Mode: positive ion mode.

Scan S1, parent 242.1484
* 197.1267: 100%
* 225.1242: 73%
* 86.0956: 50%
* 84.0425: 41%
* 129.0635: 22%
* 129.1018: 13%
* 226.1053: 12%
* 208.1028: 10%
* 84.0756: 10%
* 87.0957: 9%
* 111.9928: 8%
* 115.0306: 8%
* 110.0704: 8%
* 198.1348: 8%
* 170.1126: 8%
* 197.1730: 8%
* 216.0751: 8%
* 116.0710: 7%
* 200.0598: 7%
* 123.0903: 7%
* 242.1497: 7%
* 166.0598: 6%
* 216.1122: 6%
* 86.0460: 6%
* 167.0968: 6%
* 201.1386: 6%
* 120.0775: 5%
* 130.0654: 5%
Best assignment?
[M+H]+ of C11H19N3O3; a weak lead is CC(C)CC1NC(=O)C(CCC(N)=O)NC1=O or something close to it. Likely class: Carboxylic acids and derivatives. This scan alone may not settle the call. Confidence 0.61. RT = 1.0 min.
Assigned peaks: 86.0956 C5H12N+; 110.0704 C5H8N3+; 116.0710 C5H10NO2+; 123.0903 C7H11N2+; 129.1018 C6H13N2O+; 197.1267 C10H17N2O2+; 225.1242 C11H17N2O3+; 242.1497 precursor
Possible structures for C11H19N3O3 [M+H]+ (probability): CC(C)CC1NC(=O)C(CCC(N)=O)NC1=O (0.61); none of these (0.39)

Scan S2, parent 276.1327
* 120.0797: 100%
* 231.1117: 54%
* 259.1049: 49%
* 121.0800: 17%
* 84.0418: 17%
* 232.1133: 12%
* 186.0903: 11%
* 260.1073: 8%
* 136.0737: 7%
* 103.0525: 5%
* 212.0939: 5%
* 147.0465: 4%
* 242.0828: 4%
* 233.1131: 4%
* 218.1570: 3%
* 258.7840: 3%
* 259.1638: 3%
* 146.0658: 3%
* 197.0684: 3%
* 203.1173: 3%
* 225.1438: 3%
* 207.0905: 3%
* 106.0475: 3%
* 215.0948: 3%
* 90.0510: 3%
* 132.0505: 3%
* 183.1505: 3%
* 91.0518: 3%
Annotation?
Likely formula C14H17N3O3 ([M+H]+, ion C14H18N3O3+). This scan alone may not settle the call. Confidence 0.78. RT = 1.2 min.
Assigned peaks: 186.0903 C12H12NO+; 231.1117 C13H15N2O2+

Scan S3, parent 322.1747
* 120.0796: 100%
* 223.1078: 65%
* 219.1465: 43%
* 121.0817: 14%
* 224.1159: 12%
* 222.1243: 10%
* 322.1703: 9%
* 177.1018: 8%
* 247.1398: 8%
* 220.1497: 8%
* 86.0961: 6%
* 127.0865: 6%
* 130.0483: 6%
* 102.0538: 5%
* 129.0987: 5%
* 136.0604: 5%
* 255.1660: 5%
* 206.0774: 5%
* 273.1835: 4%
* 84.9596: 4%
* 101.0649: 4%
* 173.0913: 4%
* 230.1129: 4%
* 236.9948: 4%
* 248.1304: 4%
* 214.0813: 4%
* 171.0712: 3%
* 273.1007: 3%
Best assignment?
[M+H]+ of C16H23N3O4; probably Val-Phe-Gly, CC(C)C(N)C(=O)NC(Cc1ccccc1)C(=O)NCC(=O)O or a near isomer. Confidence 0.75. RT = 1.2 min.
Assigned peaks: 86.0961 C5H12N+; 102.0538 C4H8NO2+; 127.0865 C6H11N2O+; 130.0483 C5H8NO3+; 136.0604 C4H10NO4+; 177.1018 C10H13N2O+; 223.1078 C11H15N2O3+; 224.1159 C14H14N3+
Possible structures for C16H23N3O4 [M+H]+ (probability): Val-Phe-Gly, CC(C)C(N)C(=O)NC(Cc1ccccc1)C(=O)NCC(=O)O (0.75); none of these (0.25)

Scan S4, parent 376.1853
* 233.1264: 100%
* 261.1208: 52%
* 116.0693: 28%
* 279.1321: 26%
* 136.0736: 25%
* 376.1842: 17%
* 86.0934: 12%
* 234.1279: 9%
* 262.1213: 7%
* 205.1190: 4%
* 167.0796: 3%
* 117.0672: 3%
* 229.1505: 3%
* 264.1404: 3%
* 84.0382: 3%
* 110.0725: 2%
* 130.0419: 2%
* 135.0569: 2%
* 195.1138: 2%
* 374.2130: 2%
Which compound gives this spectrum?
[M+H]+ of C19H25N3O5; probably Pro-Tyr-Pro, O=C(NC(Cc1ccc(O)cc1)C(=O)N1CCCC1C(=O)O)C1CCCN1 or a near isomer. Confidence 0.72. RT = 1.1 min.
Assigned peaks: 116.0693 C5H10NO2+; 205.1190 C8H17N2O4+; 233.1264 C13H17N2O2+; 261.1208 C14H17N2O3+; 279.1321 C14H19N2O4+; 376.1842 precursor
Possible structures for C19H25N3O5 [M+H]+ (probability): Pro-Tyr-Pro, O=C(NC(Cc1ccc(O)cc1)C(=O)N1CCCC1C(=O)O)C1CCCN1 (0.72); none of these (0.28)

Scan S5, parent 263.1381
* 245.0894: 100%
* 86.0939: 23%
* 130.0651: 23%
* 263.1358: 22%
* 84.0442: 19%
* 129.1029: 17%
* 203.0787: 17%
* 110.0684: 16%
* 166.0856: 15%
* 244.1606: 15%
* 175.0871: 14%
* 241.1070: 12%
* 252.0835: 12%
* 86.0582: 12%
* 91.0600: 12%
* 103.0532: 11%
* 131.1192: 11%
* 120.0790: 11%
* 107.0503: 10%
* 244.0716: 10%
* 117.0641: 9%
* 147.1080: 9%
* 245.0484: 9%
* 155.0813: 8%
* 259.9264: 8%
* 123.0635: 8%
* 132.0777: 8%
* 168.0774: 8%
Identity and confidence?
Best ion formula, uncertain: C14H19N2O3+. This scan alone may not settle the call. Much of the strong signal is not assigned to this ion. RT = 1.1 min

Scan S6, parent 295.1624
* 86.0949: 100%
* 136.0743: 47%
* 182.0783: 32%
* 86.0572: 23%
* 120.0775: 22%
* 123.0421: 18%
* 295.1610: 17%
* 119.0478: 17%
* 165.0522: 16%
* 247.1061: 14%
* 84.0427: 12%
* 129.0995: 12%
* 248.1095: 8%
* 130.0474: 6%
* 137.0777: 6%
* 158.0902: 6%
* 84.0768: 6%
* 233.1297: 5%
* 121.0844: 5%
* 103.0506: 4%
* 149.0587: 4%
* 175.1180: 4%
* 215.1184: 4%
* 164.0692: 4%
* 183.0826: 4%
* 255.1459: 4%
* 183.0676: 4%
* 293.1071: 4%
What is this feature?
Best ion formula, uncertain: C13H24N2NaO4+. Another ion of the same compound would help confirm this. Confidence 0.51. RT = 1.1 min.
Assigned peaks: 84.0427 C2H7NNaO+; 119.0478 C8H7O+; 121.0844 C5H13O3+; 123.0421 C5H8NaO2+; 130.0474 C3H9NNaO3+; 136.0743 C8H10NO+; 149.0587 C9H9O2+; 165.0522 C7H10NaO3+; 182.0783 C7H13NNaO3+; 295.1610 precursor

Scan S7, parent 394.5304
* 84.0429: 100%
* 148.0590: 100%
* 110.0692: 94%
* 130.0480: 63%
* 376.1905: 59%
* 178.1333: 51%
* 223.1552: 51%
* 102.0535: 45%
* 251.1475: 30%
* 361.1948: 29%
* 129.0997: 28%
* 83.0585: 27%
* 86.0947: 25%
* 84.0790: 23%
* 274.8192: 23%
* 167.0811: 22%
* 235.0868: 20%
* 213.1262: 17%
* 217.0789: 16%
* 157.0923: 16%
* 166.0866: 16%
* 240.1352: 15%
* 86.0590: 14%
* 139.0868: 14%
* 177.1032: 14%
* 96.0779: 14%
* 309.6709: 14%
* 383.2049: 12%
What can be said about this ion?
Small ions: 139.0868 C7H11N2O+, 102.0535 C4H8NO2+, 86.0590 C4H8NO+. RT = 1.2 min

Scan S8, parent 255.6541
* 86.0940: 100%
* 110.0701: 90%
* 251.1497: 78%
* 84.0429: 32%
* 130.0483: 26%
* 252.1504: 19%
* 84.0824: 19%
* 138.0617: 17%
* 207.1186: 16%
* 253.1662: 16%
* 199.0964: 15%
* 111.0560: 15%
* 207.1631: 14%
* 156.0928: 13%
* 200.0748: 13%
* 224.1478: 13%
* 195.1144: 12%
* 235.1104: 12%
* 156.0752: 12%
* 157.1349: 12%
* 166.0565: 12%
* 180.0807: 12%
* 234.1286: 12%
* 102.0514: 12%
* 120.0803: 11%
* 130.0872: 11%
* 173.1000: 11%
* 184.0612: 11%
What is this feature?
No annotation. RT = 1.1 min

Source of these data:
Source given for the study: Homo sapiens
Instrument: maXis
Preparation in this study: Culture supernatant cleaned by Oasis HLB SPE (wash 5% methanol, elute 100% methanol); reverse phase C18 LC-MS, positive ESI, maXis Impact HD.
Medium: brain heart infusion broth
Extract: SPE, 100% methanol elution
Strain: Bacteroides sp. 9 1 42FAA
Material: culture supernatant
Setting: anaerobic
Method: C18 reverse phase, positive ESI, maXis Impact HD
Data set: HMP cultures full set
Tags: bacteria, cultures, gut
